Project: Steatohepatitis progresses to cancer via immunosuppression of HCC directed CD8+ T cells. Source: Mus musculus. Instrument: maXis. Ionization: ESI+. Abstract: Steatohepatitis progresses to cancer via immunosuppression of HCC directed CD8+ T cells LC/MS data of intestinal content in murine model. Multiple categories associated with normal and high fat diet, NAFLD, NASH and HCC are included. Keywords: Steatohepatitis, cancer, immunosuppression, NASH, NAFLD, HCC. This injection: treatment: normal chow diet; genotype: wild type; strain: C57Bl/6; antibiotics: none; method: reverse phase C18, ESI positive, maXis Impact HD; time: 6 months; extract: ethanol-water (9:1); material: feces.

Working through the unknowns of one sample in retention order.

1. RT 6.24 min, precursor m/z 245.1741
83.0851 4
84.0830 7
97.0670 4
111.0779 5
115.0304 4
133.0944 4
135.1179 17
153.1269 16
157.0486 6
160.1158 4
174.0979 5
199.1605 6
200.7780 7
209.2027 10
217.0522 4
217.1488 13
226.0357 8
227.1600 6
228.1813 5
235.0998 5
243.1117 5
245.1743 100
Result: The ion is C13H25O4+.

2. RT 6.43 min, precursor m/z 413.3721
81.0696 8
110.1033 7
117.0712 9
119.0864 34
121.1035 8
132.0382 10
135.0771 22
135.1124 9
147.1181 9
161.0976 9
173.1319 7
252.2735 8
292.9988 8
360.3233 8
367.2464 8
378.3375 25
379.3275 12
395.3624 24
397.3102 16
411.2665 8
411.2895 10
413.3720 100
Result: Neutral losses: H2O to 395.3624. Small ions: 173.1319 C13H17+, 135.1124 C5H15N2O2+, 81.0696 C6H9+.

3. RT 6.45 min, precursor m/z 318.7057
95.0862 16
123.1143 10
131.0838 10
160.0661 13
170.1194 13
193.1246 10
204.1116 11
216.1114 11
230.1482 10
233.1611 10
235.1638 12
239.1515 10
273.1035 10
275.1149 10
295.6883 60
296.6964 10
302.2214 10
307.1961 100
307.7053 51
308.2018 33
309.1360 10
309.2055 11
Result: Small ions: 95.0862 C7H11+.
